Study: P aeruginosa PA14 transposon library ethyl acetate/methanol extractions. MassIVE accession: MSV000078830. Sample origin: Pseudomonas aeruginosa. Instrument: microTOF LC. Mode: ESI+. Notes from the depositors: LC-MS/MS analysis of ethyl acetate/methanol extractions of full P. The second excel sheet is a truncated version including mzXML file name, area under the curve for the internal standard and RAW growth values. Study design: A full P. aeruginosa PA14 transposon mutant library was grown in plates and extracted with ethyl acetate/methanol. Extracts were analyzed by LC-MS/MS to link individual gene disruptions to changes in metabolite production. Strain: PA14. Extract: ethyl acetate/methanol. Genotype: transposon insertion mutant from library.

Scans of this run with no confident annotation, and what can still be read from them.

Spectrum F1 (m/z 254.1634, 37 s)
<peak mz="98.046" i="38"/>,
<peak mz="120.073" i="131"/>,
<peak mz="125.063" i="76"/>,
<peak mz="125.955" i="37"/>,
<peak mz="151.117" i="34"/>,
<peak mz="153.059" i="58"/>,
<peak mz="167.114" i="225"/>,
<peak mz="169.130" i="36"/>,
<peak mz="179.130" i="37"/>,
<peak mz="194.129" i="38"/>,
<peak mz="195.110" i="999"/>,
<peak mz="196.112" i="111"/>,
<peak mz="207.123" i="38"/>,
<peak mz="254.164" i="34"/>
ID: Best ion formula, uncertain: C11H20N5O2+. A better scan would help confirm this. (p = 0.60).
Ranked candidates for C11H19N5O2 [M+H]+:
Verpacamide A, NC(N)=NCCCC1NC(=O)C2CCCN2C1=O, p=0.26
not listed, p=0.74

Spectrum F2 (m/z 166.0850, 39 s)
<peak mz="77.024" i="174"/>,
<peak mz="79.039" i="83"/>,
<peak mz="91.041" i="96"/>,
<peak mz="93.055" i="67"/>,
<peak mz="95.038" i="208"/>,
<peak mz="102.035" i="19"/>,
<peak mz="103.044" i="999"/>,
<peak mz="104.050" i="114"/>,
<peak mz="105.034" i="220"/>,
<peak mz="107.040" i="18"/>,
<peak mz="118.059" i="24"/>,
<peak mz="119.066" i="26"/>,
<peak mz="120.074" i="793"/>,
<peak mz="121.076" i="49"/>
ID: Best ion formula, uncertain: C9H12NO2+. A better scan would help confirm this. Much of the strong signal is not assigned to this ion.

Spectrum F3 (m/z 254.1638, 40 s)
<peak mz="70.049" i="31"/>,
<peak mz="97.064" i="25"/>,
<peak mz="98.046" i="52"/>,
<peak mz="125.065" i="212"/>,
<peak mz="153.059" i="23"/>,
<peak mz="154.062" i="25"/>,
<peak mz="156.078" i="25"/>,
<peak mz="167.118" i="88"/> [C9H15N2O+ loss of C2H5N3O],
<peak mz="168.120" i="49"/>,
<peak mz="194.130" i="34"/>,
<peak mz="195.111" i="999"/>,
<peak mz="196.112" i="189"/>,
<peak mz="237.137" i="33"/>,
<peak mz="254.161" i="54"/> [C11H20N5O2+ precursor]
ID: [M+H]+ of C11H19N5O2; a weak lead is Verpacamide A, NC(N)=NCCCC1NC(=O)C2CCCN2C1=O or something close to it. (p = 0.64)

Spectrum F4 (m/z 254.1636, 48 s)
<peak mz="98.046" i="112"/>,
<peak mz="122.087" i="150"/>,
<peak mz="125.064" i="236"/>,
<peak mz="126.067" i="79"/>,
<peak mz="144.093" i="63"/>,
<peak mz="150.084" i="59"/>,
<peak mz="154.072" i="179"/> [C5H8N5O+ loss of C6H12O],
<peak mz="167.111" i="319"/>,
<peak mz="168.112" i="67"/>,
<peak mz="178.125" i="75"/>,
<peak mz="194.123" i="170"/>,
<peak mz="195.112" i="999"/> [C10H15N2O2+ loss of CH5N3],
<peak mz="196.109" i="57"/> [C9H14N3O2+ loss of C2H6N2],
<peak mz="197.131" i="51"/>
ID: Best ion formula, uncertain: C11H20N5O2+. A better scan would help confirm this. (p = 0.71).
Ranked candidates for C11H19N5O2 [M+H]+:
Verpacamide A, NC(N)=NCCCC1NC(=O)C2CCCN2C1=O, p=0.27
not listed, p=0.73

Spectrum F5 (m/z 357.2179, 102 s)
<peak mz="70.049" i="108"/>,
<peak mz="84.029" i="45"/>,
<peak mz="86.085" i="84"/>,
<peak mz="130.038" i="92"/>,
<peak mz="147.071" i="263"/>,
<peak mz="148.059" i="52"/>,
<peak mz="167.146" i="78"/>,
<peak mz="183.142" i="71"/>,
<peak mz="185.159" i="113"/>,
<peak mz="211.140" i="84"/> [C6H19N4O4+ loss of C10H10O],
<peak mz="227.099" i="62"/>,
<peak mz="228.094" i="57"/>,
<peak mz="244.127" i="999"/> [C10H18N3O4+ loss of C6H11NO],
<peak mz="245.128" i="81"/>
ID: [M+H]+ of C16H28N4O5; a weak lead is Ile-Pro-Gln, CCC(C)C(N)C(=O)N1CCCC1C(=O)NC(CCC(N)=O)C(=O)O or something close to it. (p = 0.52).
Ranked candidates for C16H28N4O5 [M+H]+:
Ile-Pro-Gln, CCC(C)C(N)C(=O)N1CCCC1C(=O)NC(CCC(N)=O)C(=O)O, p=0.25
Leu-Pro-Gln, CC(C)CC(N)C(=O)N1CCCC1C(=O)NC(CCC(N)=O)C(=O)O, p=0.15
not listed, p=0.60

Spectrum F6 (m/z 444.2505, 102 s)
<peak mz="70.049" i="164"/>,
<peak mz="132.074" i="170"/>,
<peak mz="140.066" i="291"/>,
<peak mz="184.114" i="243"/> [C13H14N+],
<peak mz="185.094" i="178"/>,
<peak mz="202.120" i="192"/> [C8H16N3O3+],
<peak mz="212.102" i="309"/> [C9H14N3O3+],
<peak mz="213.079" i="167"/>,
<peak mz="215.136" i="999"/>,
<peak mz="216.137" i="164"/>,
<peak mz="230.109" i="320"/>,
<peak mz="244.129" i="218"/> [C10H18N3O4+],
<peak mz="303.049" i="116"/>,
<peak mz="395.398" i="116"/>
ID: Ion C19H34N5O7+, likely [M+H]+ of C19H33N5O7; structure open. A better scan would help confirm this. (p = 0.78)

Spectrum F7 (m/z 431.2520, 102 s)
<peak mz="146.051" i="197"/>,
<peak mz="155.085" i="57"/> [C12H11+],
<peak mz="183.111" i="86"/> [C9H15N2O2+],
<peak mz="187.140" i="57"/>,
<peak mz="188.069" i="569"/>,
<peak mz="197.130" i="57"/>,
<peak mz="199.104" i="115"/>,
<peak mz="201.125" i="57"/> [C9H17N2O3+],
<peak mz="205.094" i="72"/>,
<peak mz="217.116" i="999"/> [C9H17N2O4+],
<peak mz="218.114" i="90"/>,
<peak mz="219.116" i="73"/> [C17H15+],
<peak mz="244.125" i="59"/>,
<peak mz="318.161" i="136"/>
ID: Best ion formula, uncertain: C24H35N2O5+. A better scan would help confirm this. (p = 0.77)

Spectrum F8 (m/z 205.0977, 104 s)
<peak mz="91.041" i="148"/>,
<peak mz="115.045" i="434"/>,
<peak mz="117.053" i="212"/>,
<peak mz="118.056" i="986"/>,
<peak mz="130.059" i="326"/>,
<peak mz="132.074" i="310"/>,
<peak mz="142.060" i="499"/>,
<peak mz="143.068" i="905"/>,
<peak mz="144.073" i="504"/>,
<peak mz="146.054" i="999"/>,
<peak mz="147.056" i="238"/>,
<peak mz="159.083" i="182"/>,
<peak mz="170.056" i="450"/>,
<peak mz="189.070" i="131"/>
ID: Best ion formula, uncertain: C11H13N2O2+. Much of the strong signal is not assigned to this ion.

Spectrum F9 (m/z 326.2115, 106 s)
<peak mz="70.048" i="198"/>,
<peak mz="84.067" i="47"/>,
<peak mz="86.081" i="46"/>,
<peak mz="110.011" i="42"/>,
<peak mz="116.062" i="375"/>,
<peak mz="136.066" i="60"/>,
<peak mz="183.149" i="42"/> [C10H19N2O+ loss of C6H9NO3],
<peak mz="190.032" i="41"/>,
<peak mz="208.108" i="49"/> [C10H14N3O2+ loss of C6H14O2],
<peak mz="213.122" i="999"/> [C10H17N2O3+ loss of C6H11NO],
<peak mz="214.124" i="232"/>,
<peak mz="215.133" i="80"/>,
<peak mz="228.209" i="42"/> [C12H26N3O+ loss of C4H2O3],
<peak mz="258.041" i="55"/>
ID: Best ion formula, uncertain: C16H28N3O4+. A better scan would help confirm this. (p = 0.69).
Ranked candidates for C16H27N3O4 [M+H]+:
Ile-Pro-Pro, CCC(C)C(N)C(=O)N1CCCC1C(=O)N1CCCC1C(=O)O, p=0.21
Leu-Pro-Pro, CC(C)CC(N)C(=O)N1CCCC1C(=O)N1CCCC1C(=O)O, p=0.19
not listed, p=0.60

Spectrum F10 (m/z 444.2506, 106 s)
<peak mz="72.069" i="93"/>,
<peak mz="86.084" i="132"/>,
<peak mz="140.067" i="187"/>,
<peak mz="184.102" i="69"/>,
<peak mz="185.086" i="118"/>,
<peak mz="185.158" i="113"/>,
<peak mz="188.069" i="205"/>,
<peak mz="202.107" i="84"/>,
<peak mz="212.106" i="110"/> [C14H14NO+],
<peak mz="213.086" i="155"/> [C9H13N2O4+],
<peak mz="215.137" i="518"/>,
<peak mz="230.113" i="999"/> [C9H16N3O4+],
<peak mz="231.115" i="85"/>,
<peak mz="244.133" i="185"/> [C15H18NO2+]
ID: Ion C19H34N5O7+, likely [M+H]+ of C19H33N5O7; structure open. A better scan would help confirm this. (p = 0.77).
Ranked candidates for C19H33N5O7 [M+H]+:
CC(C)C(NC(=O)C1CCCN1C(=O)C(NC(=O)C(N)CCC(N)=O)C(C)O)C(=O)O (in silico), p=0.10
not listed, p=0.90

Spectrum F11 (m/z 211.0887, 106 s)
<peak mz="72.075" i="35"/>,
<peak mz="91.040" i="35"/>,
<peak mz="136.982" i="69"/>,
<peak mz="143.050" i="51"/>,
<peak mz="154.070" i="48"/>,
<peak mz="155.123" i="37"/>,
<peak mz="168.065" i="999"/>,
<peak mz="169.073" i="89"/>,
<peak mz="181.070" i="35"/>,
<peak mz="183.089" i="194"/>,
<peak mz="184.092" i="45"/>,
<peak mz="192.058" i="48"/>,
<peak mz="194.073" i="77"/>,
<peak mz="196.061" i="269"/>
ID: Best ion formula, uncertain: C13H11N2O+. A better scan would help confirm this. Much of the strong signal is not assigned to this ion.

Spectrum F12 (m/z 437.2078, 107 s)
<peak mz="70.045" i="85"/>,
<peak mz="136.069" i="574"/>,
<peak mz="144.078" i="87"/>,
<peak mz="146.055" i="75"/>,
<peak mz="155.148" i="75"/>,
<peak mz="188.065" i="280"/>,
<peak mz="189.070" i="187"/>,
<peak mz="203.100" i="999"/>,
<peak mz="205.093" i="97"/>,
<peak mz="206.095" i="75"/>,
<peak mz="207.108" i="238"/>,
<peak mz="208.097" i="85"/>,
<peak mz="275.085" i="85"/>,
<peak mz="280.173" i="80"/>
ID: Ion formula C20H29N4O7+; adduct and structure open. A better scan would help confirm this.

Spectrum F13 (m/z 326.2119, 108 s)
<peak mz="70.052" i="123"/>,
<peak mz="82.054" i="29"/>,
<peak mz="86.081" i="124"/>,
<peak mz="98.049" i="60"/>,
<peak mz="116.061" i="77"/>,
<peak mz="144.055" i="34"/>,
<peak mz="171.075" i="32"/>,
<peak mz="183.147" i="84"/> [C10H19N2O+ loss of C6H9NO3],
<peak mz="195.102" i="32"/>,
<peak mz="211.146" i="58"/> [C11H19N2O2+ loss of C5H9NO2],
<peak mz="213.122" i="999"/> [C10H17N2O3+ loss of C6H11NO],
<peak mz="214.125" i="173"/>,
<peak mz="229.163" i="36"/>,
<peak mz="244.165" i="30"/>
ID: Best ion formula, uncertain: C16H28N3O4+. A better scan would help confirm this. (p = 0.62).
Ranked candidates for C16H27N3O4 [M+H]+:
Leu-Pro-Pro, CC(C)CC(N)C(=O)N1CCCC1C(=O)N1CCCC1C(=O)O, p=0.23
Ile-Pro-Pro, CCC(C)C(N)C(=O)N1CCCC1C(=O)N1CCCC1C(=O)O, p=0.18
not listed, p=0.59

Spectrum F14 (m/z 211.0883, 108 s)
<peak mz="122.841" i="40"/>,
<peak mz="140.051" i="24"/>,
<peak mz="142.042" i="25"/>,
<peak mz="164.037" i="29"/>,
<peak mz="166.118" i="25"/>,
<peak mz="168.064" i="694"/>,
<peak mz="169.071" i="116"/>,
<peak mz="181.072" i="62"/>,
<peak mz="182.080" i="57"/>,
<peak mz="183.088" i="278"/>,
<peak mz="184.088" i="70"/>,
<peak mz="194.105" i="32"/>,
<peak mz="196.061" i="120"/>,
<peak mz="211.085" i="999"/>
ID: Best ion formula, uncertain: C13H11N2O+. A better scan would help confirm this.

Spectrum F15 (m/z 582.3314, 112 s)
<peak mz="84.067" i="110"/>,
<peak mz="129.094" i="892"/>,
<peak mz="180.081" i="92"/> [C13H10N+],
<peak mz="212.098" i="137"/>,
<peak mz="215.137" i="999"/>,
<peak mz="216.143" i="108"/>,
<peak mz="239.151" i="115"/>,
<peak mz="240.133" i="394"/>,
<peak mz="343.232" i="234"/>,
<peak mz="351.165" i="270"/>,
<peak mz="368.190" i="232"/>,
<peak mz="465.246" i="246"/>,
<peak mz="466.240" i="102"/>,
<peak mz="582.325" i="507"/> [C26H44N7O8+ precursor]
ID: Ion C26H44N7O8+, likely [M+H]+ of C26H43N7O8; structure open. A better scan would help confirm this. (p = 0.83).
Ranked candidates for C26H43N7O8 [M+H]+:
CC(C)C(NC(=O)C1CCCN1C(=O)C(CCCCN)NC(=O)C(CCC(N)=O)NC(=O)C1CCC(=O)N1)C(=O)O (in silico), p=0.14
not listed, p=0.86

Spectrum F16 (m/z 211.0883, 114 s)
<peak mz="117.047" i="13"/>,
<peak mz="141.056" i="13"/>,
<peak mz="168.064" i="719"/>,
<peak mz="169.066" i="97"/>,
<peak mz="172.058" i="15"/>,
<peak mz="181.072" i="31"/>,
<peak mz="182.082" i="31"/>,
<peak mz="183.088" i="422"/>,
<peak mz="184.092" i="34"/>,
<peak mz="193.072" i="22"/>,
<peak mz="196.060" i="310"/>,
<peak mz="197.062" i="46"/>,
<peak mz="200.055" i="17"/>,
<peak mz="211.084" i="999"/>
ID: Best ion formula, uncertain: C13H11N2O+. A better scan would help confirm this. Much of the strong signal is not assigned to this ion.

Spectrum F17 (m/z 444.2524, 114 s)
<peak mz="70.048" i="109"/>,
<peak mz="86.083" i="95"/>,
<peak mz="130.043" i="44"/>,
<peak mz="147.071" i="235"/>,
<peak mz="169.129" i="47"/>,
<peak mz="173.123" i="186"/>,
<peak mz="185.162" i="174"/>,
<peak mz="197.124" i="34"/>,
<peak mz="213.086" i="193"/> [C9H13N2O4+],
<peak mz="227.102" i="147"/> [C10H15N2O4+],
<peak mz="230.113" i="628"/> [C9H16N3O4+],
<peak mz="231.112" i="133"/> [C13H15N2O2+],
<peak mz="244.130" i="999"/> [C10H18N3O4+],
<peak mz="245.129" i="89"/>
ID: Ion C19H34N5O7+, likely [M+H]+ of C19H33N5O7; structure open. (p = 0.88).
Ranked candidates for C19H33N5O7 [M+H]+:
CCC(C)C(NC(=O)C(N)CO)C(=O)N1CCCC1C(=O)NC(CCC(N)=O)C(=O)O (in silico), p=0.09
CC(C)CC(NC(=O)C(N)CO)C(=O)N1CCCC1C(=O)NC(CCC(N)=O)C(=O)O (in silico), p=0.06
not listed, p=0.85

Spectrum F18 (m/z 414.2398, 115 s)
<peak mz="84.029" i="104"/>,
<peak mz="86.086" i="117"/>,
<peak mz="116.061" i="93"/>,
<peak mz="143.110" i="133"/>,
<peak mz="147.071" i="379"/>,
<peak mz="148.071" i="102"/> [C4H10N3O3+],
<peak mz="180.113" i="82"/> [C9H14N3O+],
<peak mz="213.121" i="337"/>,
<peak mz="214.133" i="95"/> [C13H16N3+],
<peak mz="226.115" i="129"/> [C5H16N5O5+ loss of C13H16O],
<peak mz="227.100" i="180"/>,
<peak mz="244.128" i="999"/> [C10H18N3O4+ loss of C8H14N2O2],
<peak mz="245.132" i="204"/>,
<peak mz="246.134" i="118"/>
ID: Best ion formula, uncertain: C18H32N5O6+. A better scan would help confirm this. (p = 0.70)

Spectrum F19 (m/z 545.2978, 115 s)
<peak mz="119.072" i="208"/>,
<peak mz="171.112" i="120"/> [C8H15N2O2+],
<peak mz="181.093" i="81"/> [C4H13N4O4+],
<peak mz="186.084" i="86"/>,
<peak mz="195.070" i="149"/>,
<peak mz="199.104" i="104"/> [C4H15N4O5+],
<peak mz="213.087" i="66"/>,
<peak mz="215.136" i="999"/>,
<peak mz="216.142" i="96"/>,
<peak mz="230.114" i="754"/> [C9H16N3O4+],
<peak mz="231.115" i="98"/>,
<peak mz="298.178" i="96"/>,
<peak mz="316.185" i="264"/>,
<peak mz="331.166" i="198"/>
ID: Ion C23H41N6O9+, likely [M+H]+ of C23H40N6O9; structure open. A better scan would help confirm this. (p = 0.90).
Ranked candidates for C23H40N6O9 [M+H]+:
CC(C)C(NC(=O)C1CCCN1C(=O)C(NC(=O)C(CCC(N)=O)NC(=O)C(N)C(C)O)C(C)O)C(=O)O (in silico), p=0.15
not listed, p=0.85

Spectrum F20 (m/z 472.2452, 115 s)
<peak mz="180.109" i="631"/>,
<peak mz="181.095" i="599"/>,
<peak mz="183.106" i="234"/>,
<peak mz="199.105" i="175"/> [C4H15N4O5+],
<peak mz="208.106" i="999"/> [C10H14N3O2+],
<peak mz="209.091" i="507"/> [C10H13N2O3+],
<peak mz="211.110" i="199"/>,
<peak mz="229.121" i="522"/>,
<peak mz="295.156" i="151"/>,
<peak mz="337.150" i="231"/> [C15H21N4O5+ loss of C5H13NO3],
<peak mz="344.177" i="193"/> [C10H26N5O8+ loss of C10H8],
<peak mz="355.162" i="566"/> [C15H23N4O6+ loss of C5H11NO2],
<peak mz="454.223" i="421"/>,
<peak mz="455.239" i="166"/>
ID: Ion C20H34N5O8+, likely [M+H]+ of C20H33N5O8; structure open. A better scan would help confirm this. (p = 0.74)

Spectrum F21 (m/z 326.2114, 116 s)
<peak mz="70.049" i="215"/>,
<peak mz="71.055" i="56"/>,
<peak mz="86.084" i="70"/>,
<peak mz="116.061" i="275"/>,
<peak mz="120.074" i="61"/>,
<peak mz="126.043" i="52"/>,
<peak mz="146.020" i="107"/> [C3H4N3O4+ loss of C13H24],
<peak mz="173.066" i="53"/>,
<peak mz="183.139" i="99"/> [C11H19O2+ loss of C5H9N3O2],
<peak mz="213.122" i="999"/> [C10H17N2O3+ loss of C6H11NO],
<peak mz="214.129" i="188"/>,
<peak mz="215.129" i="81"/>,
<peak mz="219.106" i="52"/>,
<peak mz="267.100" i="49"/>
ID: Best ion formula, uncertain: C16H28N3O4+. A better scan would help confirm this. (p = 0.55).
Ranked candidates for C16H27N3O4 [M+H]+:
Ile-Pro-Pro, CCC(C)C(N)C(=O)N1CCCC1C(=O)N1CCCC1C(=O)O, p=0.17
Leu-Pro-Pro, CC(C)CC(N)C(=O)N1CCCC1C(=O)N1CCCC1C(=O)O, p=0.10
not listed, p=0.73

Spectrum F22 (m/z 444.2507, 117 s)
<peak mz="70.048" i="143"/>,
<peak mz="86.087" i="170"/>,
<peak mz="147.072" i="251"/>,
<peak mz="173.128" i="181"/> [C8H17N2O2+],
<peak mz="185.165" i="109"/> [C10H21N2O+],
<peak mz="197.123" i="121"/> [C5H17N4O4+],
<peak mz="212.103" i="136"/> [C9H14N3O3+],
<peak mz="213.094" i="298"/>,
<peak mz="227.101" i="185"/>,
<peak mz="230.112" i="999"/>,
<peak mz="231.097" i="260"/> [C9H15N2O5+],
<peak mz="244.130" i="784"/> [C10H18N3O4+],
<peak mz="245.125" i="243"/> [C9H17N4O4+ loss of C10H17NO3],
<peak mz="308.175" i="134"/> [C14H22N5O3+ loss of C5H12O4]
ID: Ion C19H34N5O7+, likely [M+H]+ of C19H33N5O7; structure open. A better scan would help confirm this. (p = 0.73).
Ranked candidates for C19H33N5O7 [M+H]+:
CC(C)C(NC(=O)C1CCCN1C(=O)C(NC(=O)C(N)CCC(N)=O)C(C)O)C(=O)O (in silico), p=0.10
not listed, p=0.90

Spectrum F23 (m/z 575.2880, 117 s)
<peak mz="70.046" i="110"/>,
<peak mz="120.079" i="88"/>,
<peak mz="216.098" i="205"/> [C8H14N3O4+],
<peak mz="217.130" i="396"/> [C8H17N4O3+],
<peak mz="226.117" i="363"/> [C10H16N3O3+],
<peak mz="227.108" i="112"/>,
<peak mz="234.113" i="210"/> [C13H16NO3+],
<peak mz="245.129" i="377"/> [C14H17N2O2+],
<peak mz="331.163" i="414"/>,
<peak mz="332.168" i="140"/>,
<peak mz="359.213" i="103"/>,
<peak mz="428.219" i="999"/> [C23H30N3O5+ loss of C4H9N3O3],
<peak mz="429.215" i="128"/> [C22H29N4O5+ loss of C5H10N2O3],
<peak mz="575.286" i="147"/> [C27H39N6O8+ precursor]
ID: [M+H]+ of C27H38N6O8; a weak lead is NC(=O)CCC(NC(=O)C1CCCN1C(=O)C1CCCN1C(=O)C(N)Cc1ccccc1)C(=O)NC(CO)C(=O)O or something close to it. A better scan would help confirm this. (p = 0.57).
Ranked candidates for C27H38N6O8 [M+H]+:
NC(=O)CCC(NC(=O)C1CCCN1C(=O)C1CCCN1C(=O)C(N)Cc1ccccc1)C(=O)NC(CO)C(=O)O, p=0.57
not listed, p=0.43

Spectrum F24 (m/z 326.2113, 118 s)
<peak mz="70.051" i="72"/>,
<peak mz="86.083" i="274"/>,
<peak mz="98.046" i="149"/>,
<peak mz="116.064" i="440"/>,
<peak mz="118.063" i="68"/>,
<peak mz="120.062" i="70"/>,
<peak mz="133.028" i="72"/> [C8H5O2+ loss of C8H23N3O2],
<peak mz="172.035" i="172"/> [C5H6N3O4+ loss of C11H22],
<peak mz="183.145" i="269"/>,
<peak mz="211.141" i="70"/>,
<peak mz="213.121" i="999"/> [C10H17N2O3+ loss of C6H11NO],
<peak mz="229.147" i="130"/>,
<peak mz="235.117" i="73"/>,
<peak mz="239.047" i="77"/>
ID: Ion C16H28N3O4+, likely [M+H]+ of C16H27N3O4; structure open. A better scan would help confirm this. (p = 0.73).
Ranked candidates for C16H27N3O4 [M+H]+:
Ile-Pro-Pro, CCC(C)C(N)C(=O)N1CCCC1C(=O)N1CCCC1C(=O)O, p=0.25
Leu-Pro-Pro, CC(C)CC(N)C(=O)N1CCCC1C(=O)N1CCCC1C(=O)O, p=0.24
not listed, p=0.51

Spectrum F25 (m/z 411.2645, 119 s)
<peak mz="116.062" i="168"/>,
<peak mz="130.045" i="32"/>,
<peak mz="143.108" i="81"/> [C8H15O2+],
<peak mz="147.072" i="127"/>,
<peak mz="171.145" i="70"/>,
<peak mz="172.144" i="38"/>,
<peak mz="177.097" i="31"/>,
<peak mz="197.118" i="43"/> [C11H17O3+],
<peak mz="199.142" i="55"/> [C10H19N2O2+],
<peak mz="213.123" i="999"/> [C10H17N2O3+ loss of C10H18N2O2],
<peak mz="214.121" i="103"/>,
<peak mz="227.101" i="45"/> [C10H15N2O4+ loss of C10H20N2O],
<peak mz="234.082" i="31"/>,
<peak mz="244.128" i="383"/> [C10H18N3O4+ loss of C10H17NO]
ID: [M+H]+ of C20H34N4O5; a weak lead is CC(C)C(N)C(=O)NC(C(=O)N1CCCC1C(=O)N1CCCC1C(=O)O)C(C)C or something close to it. A better scan would help confirm this. (p = 0.59).
Ranked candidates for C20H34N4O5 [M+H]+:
CC(C)C(N)C(=O)NC(C(=O)N1CCCC1C(=O)N1CCCC1C(=O)O)C(C)C, p=0.59
not listed, p=0.41

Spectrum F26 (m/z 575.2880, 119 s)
<peak mz="70.050" i="112"/>,
<peak mz="120.072" i="233"/>,
<peak mz="197.127" i="98"/>,
<peak mz="216.095" i="110"/>,
<peak mz="217.133" i="476"/> [C13H17N2O+],
<peak mz="226.117" i="366"/>,
<peak mz="234.107" i="95"/> [C8H16N3O5+],
<peak mz="245.127" i="336"/>,
<peak mz="246.124" i="100"/> [C13H16N3O2+],
<peak mz="314.141" i="195"/>,
<peak mz="331.163" i="241"/>,
<peak mz="348.191" i="103"/>,
<peak mz="428.217" i="999"/>,
<peak mz="429.214" i="115"/>
ID: Best ion formula, uncertain: C27H39N6O8+. A better scan would help confirm this. (p = 0.66).
Ranked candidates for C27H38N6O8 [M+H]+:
NC(=O)CCC(NC(=O)C1CCCN1C(=O)C1CCCN1C(=O)C(N)Cc1ccccc1)C(=O)NC(CO)C(=O)O, p=0.25
not listed, p=0.75

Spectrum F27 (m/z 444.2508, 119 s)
<peak mz="70.047" i="73"/>,
<peak mz="86.081" i="111"/>,
<peak mz="130.049" i="43"/> [C5H8NO3+],
<peak mz="147.071" i="303"/>,
<peak mz="173.122" i="220"/>,
<peak mz="185.164" i="84"/>,
<peak mz="198.122" i="59"/>,
<peak mz="215.136" i="48"/>,
<peak mz="227.105" i="57"/> [C15H15O2+],
<peak mz="230.113" i="56"/> [C9H16N3O4+],
<peak mz="231.097" i="347"/> [C9H15N2O5+],
<peak mz="244.130" i="999"/> [C10H18N3O4+],
<peak mz="245.122" i="93"/> [C9H17N4O4+ loss of C10H17NO3],
<peak mz="251.136" i="52"/>
ID: Ion C19H34N5O7+, likely [M+H]+ of C19H33N5O7; structure open. A better scan would help confirm this. (p = 0.82)

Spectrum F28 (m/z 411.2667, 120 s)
<peak mz="70.049" i="49"/>,
<peak mz="72.065" i="37"/>,
<peak mz="100.063" i="18"/>,
<peak mz="116.062" i="168"/>,
<peak mz="171.146" i="98"/>,
<peak mz="172.150" i="12"/>,
<peak mz="197.128" i="16"/>,
<peak mz="199.142" i="39"/>,
<peak mz="213.123" i="999"/> [C10H17N2O3+ loss of C10H18N2O2],
<peak mz="214.124" i="115"/>,
<peak mz="215.132" i="35"/>,
<peak mz="244.127" i="17"/>
ID: [M+H]+ of C20H34N4O5; probably CC(C)C(N)C(=O)NC(C(=O)N1CCCC1C(=O)N1CCCC1C(=O)O)C(C)C or a near isomer. (p = 0.76).
Ranked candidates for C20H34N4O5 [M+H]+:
CC(C)C(N)C(=O)NC(C(=O)N1CCCC1C(=O)N1CCCC1C(=O)O)C(C)C, p=0.76
not listed, p=0.24

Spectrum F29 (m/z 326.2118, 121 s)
<peak mz="70.048" i="273"/>,
<peak mz="87.084" i="43"/>,
<peak mz="116.062" i="120"/>,
<peak mz="146.018" i="44"/> [C3H4N3O4+ loss of C13H24],
<peak mz="176.106" i="56"/> [C11H14NO+ loss of C5H14N2O3],
<peak mz="180.130" i="45"/>,
<peak mz="183.140" i="41"/> [C11H19O2+ loss of C5H9N3O2],
<peak mz="190.023" i="123"/>,
<peak mz="213.123" i="999"/> [C10H17N2O3+ loss of C6H11NO],
<peak mz="214.120" i="67"/> [C9H16N3O3+ loss of C7H12O],
<peak mz="215.135" i="58"/>,
<peak mz="222.117" i="43"/>,
<peak mz="229.150" i="240"/>,
<peak mz="237.135" i="41"/>
ID: Best ion formula, uncertain: C16H28N3O4+. A better scan would help confirm this. (p = 0.74).
Ranked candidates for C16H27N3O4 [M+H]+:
Ile-Pro-Pro, CCC(C)C(N)C(=O)N1CCCC1C(=O)N1CCCC1C(=O)O, p=0.19
Leu-Pro-Pro, CC(C)CC(N)C(=O)N1CCCC1C(=O)N1CCCC1C(=O)O, p=0.18
Pro-Ile-Pro, CCC(C)C(NC(=O)C1CCCN1)C(=O)N1CCCC1C(=O)O, p=0.03
not listed, p=0.60
